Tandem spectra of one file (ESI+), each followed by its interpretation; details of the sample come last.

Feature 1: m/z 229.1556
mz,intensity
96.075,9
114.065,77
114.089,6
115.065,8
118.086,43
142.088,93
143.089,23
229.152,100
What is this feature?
The ion is C11H21N2O3+. This scan alone may not settle the call. RT 0.3 min.

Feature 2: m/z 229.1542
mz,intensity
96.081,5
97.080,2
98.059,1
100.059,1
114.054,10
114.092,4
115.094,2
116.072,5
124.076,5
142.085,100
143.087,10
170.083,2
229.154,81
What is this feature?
Tentatively Tmap, CC(C(=O)N1CCCC1C(=O)[O-])[N+](C)(C)C (C11H21N2O3, [M]+). (p = 0.69). RT 0.4 min.
Peaks: 96.081: C6H10N+ loss of C5H11NO3; 114.054: C5H8NO2+ loss of C6H13NO; 124.076: C7H10NO+ loss of C4H11NO2; 142.085: C7H12NO2+ loss of C4H9NO; 229.154: C11H21N2O3+ (precursor)
Structure candidates, most likely first: 0.69 Tmap, CC(C(=O)N1CCCC1C(=O)[O-])[N+](C)(C)C as [M]+; 0.03 C[N+](C)(C)CCC(=O)N1CCCC1C(=O)O as [M]+ (in silico); 0.28 something else

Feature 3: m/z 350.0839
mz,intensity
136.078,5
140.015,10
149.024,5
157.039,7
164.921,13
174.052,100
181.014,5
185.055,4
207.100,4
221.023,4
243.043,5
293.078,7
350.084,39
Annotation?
Tentatively Acetaminophen glucuronide, CC(=O)Nc1ccc(OC2OC(C(=O)O)C(O)C(O)C2O)cc1 or a related isomer (C14H17NO8, [M+Na]+). (p = 0.58). RT 0.4 min.
Peaks: 174.052: C8H9NNaO2+ loss of C6H8O6; 185.055: C10H10NaO2+ loss of C4H7NO6; 207.100: C12H15O3+ loss of C2H2NNaO5; 350.084: C14H17NNaO8+ (precursor)
Structure candidates for C14H17NO8 [M+Na]+, most likely first: 0.37 Acetaminophen glucuronide, CC(=O)Nc1ccc(OC2OC(C(=O)O)C(O)C(O)C2O)cc1; 0.63 something else

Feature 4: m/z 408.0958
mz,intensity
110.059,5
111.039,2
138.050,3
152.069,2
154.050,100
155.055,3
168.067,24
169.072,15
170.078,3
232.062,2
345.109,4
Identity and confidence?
Best ion formula, uncertain: C15H22NO10S+. (p = 0.68). RT 0.6 min.
Peaks: 110.059: C6H8NO+; 154.050: C7H8NO3+; 169.072: C8H11NO3+•

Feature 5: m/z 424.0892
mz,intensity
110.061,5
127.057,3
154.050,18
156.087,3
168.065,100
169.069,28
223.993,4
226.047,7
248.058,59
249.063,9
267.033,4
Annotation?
Losses from the precursor: C6H8O6 to 248.058. By mass alone: 168.065 C8H10NO3+, 154.050 C7H8NO3+. RT 0.7 min.

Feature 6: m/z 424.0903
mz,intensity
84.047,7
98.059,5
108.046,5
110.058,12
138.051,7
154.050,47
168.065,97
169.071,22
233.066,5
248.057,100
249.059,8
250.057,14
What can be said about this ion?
Losses from the precursor: C6H8O6 to 248.057. By mass alone: 168.065 C8H10NO3+, 154.050 C7H8NO3+. RT 0.7 min.

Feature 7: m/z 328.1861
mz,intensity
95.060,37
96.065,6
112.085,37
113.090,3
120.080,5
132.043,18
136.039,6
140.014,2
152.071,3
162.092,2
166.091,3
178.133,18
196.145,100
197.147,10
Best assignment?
C15H26N3O5+; most likely C15H25N3O5 as [M+H]+. No structure assigned. (p = 0.81). RT 0.8 min.
Peaks: 95.060: C5H7N2+; 112.085: C5H10N3+; 120.080: C8H10N+; 132.043: C8H6NO+ loss of C7H20N2O4; 136.039: C7H6NO2+ loss of C8H20N2O3; 178.133: C10H16N3+ loss of C5H10O5

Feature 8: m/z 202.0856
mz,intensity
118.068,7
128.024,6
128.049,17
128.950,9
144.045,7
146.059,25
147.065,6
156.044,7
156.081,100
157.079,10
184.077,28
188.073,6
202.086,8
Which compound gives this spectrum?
The ion is C12H12NO2+. This scan alone may not settle the call. RT 1.0 min.

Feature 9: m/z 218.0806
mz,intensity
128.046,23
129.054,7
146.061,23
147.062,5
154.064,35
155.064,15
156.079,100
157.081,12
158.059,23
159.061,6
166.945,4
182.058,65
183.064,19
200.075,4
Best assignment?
Tentatively 3-hydroxy-3-quinolin-2-ylpropanoic acid, O=C(O)CC(O)c1ccc2ccccc2n1 (C12H11NO3, [M+H]+). (p = 0.68). RT 1.1 min.
Peaks: 129.054: C6H9O3+ loss of C6H3N; 154.064: C11H8N+ loss of CH2O2 + H2O; 156.079: C11H10N+ loss of CH2O3; 158.059: C10H8NO+ loss of C2H4O2; 182.058: C12H8NO+ loss of 2 H2O
Structure candidates for C12H11NO3 [M+H]+, most likely first: 0.68 3-hydroxy-3-quinolin-2-ylpropanoic acid, O=C(O)CC(O)c1ccc2ccccc2n1; 0.32 something else

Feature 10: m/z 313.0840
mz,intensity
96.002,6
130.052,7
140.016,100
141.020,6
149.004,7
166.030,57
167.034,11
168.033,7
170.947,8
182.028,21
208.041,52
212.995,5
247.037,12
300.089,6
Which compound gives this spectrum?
Likely Acetaminophen mercapturate, CC(=O)Nc1ccc(O)c(SCC(NC(C)=O)C(=O)O)c1 (C13H16N2O5S, [M+H]+). (p = 0.78). RT 1.4 min.
Peaks: 140.016: C6H6NOS+ loss of C7H11NO4; 149.004: C8H5OS+ loss of C5H12N2O4; 208.041: C10H10NO2S+ loss of C3H7NO3; 212.995: C7H5N2O4S+ loss of C6H12O; 247.037: C8H11N2O5S+ loss of C5H6
Structure candidates for C13H16N2O5S [M+H]+, most likely first: 0.78 Acetaminophen mercapturate, CC(=O)Nc1ccc(O)c(SCC(NC(C)=O)C(=O)O)c1; 0.22 something else

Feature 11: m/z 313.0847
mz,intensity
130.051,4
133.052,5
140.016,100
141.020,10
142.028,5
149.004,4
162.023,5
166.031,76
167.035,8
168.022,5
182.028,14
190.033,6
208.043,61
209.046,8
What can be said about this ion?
Likely Acetaminophen mercapturate, CC(=O)Nc1ccc(O)c(SCC(NC(C)=O)C(=O)O)c1 (C13H16N2O5S, [M+H]+). (p = 0.79). RT 1.4 min.
Peaks: 140.016: C6H6NOS+ loss of C7H11NO4; 149.004: C8H5OS+ loss of C5H12N2O4; 166.031: C8H8NOS+ loss of C5H9NO4
Structure candidates for C13H16N2O5S [M+H]+, most likely first: 0.79 Acetaminophen mercapturate, CC(=O)Nc1ccc(O)c(SCC(NC(C)=O)C(=O)O)c1; 0.21 something else

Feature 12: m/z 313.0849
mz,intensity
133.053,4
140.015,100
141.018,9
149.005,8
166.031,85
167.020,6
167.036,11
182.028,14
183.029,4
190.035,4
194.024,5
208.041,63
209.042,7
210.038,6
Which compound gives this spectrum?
Likely Acetaminophen mercapturate, CC(=O)Nc1ccc(O)c(SCC(NC(C)=O)C(=O)O)c1 (C13H16N2O5S, [M+H]+). (p = 0.79). RT 1.5 min.
Peaks: 140.015: C6H6NOS+ loss of C7H11NO4; 149.005: C8H5OS+ loss of C5H12N2O4; 166.031: C8H8NOS+ loss of C5H9NO4; 208.041: C10H10NO2S+ loss of C3H7NO3; 210.038: C9H8NO5+ loss of C4H9NS
Structure candidates for C13H16N2O5S [M+H]+, most likely first: 0.79 Acetaminophen mercapturate, CC(=O)Nc1ccc(O)c(SCC(NC(C)=O)C(=O)O)c1; 0.21 something else

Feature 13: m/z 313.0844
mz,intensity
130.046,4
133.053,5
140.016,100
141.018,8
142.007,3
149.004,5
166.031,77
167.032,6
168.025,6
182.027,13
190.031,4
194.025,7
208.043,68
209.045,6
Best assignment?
Likely Acetaminophen mercapturate, CC(=O)Nc1ccc(O)c(SCC(NC(C)=O)C(=O)O)c1 (C13H16N2O5S, [M+H]+). Class: Carboxylic acids and derivatives. (p = 0.72). RT 1.6 min.
Peaks: 140.016: C6H6NOS+ loss of C7H11NO4; 149.004: C8H5OS+ loss of C5H12N2O4; 166.031: C8H8NOS+ loss of C5H9NO4; 182.027: C8H8NO2S+ (piece *Sc1cc(NC(C)=O)ccc1O); 190.031: C10H8NOS+ loss of C3H9NO4; 194.025: C9H8NO2S+ loss of C4H9NO3; 208.043: C10H10NO2S+ loss of C3H7NO3
Structure candidates for C13H16N2O5S [M+H]+, most likely first: 0.72 Acetaminophen mercapturate, CC(=O)Nc1ccc(O)c(SCC(NC(C)=O)C(=O)O)c1; 0.28 something else

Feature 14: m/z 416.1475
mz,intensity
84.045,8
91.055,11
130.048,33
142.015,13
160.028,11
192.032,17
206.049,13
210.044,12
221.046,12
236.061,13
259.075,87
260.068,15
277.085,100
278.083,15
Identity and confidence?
By mass alone: 84.045 C4H6NO+. RT 1.6 min.

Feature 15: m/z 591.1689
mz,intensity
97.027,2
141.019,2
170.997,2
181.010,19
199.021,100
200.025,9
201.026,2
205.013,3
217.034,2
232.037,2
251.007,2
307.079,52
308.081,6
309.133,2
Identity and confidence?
Best ion formula, uncertain: C26H32NaO14+. (p = 0.90). RT 2.6 min.
Peaks: 181.010: C6H6NaO5+

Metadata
Species: Homo sapiens
MS platform: maXis
Material: plasma
Dataset: S aureus infection biomarkers
MassIVE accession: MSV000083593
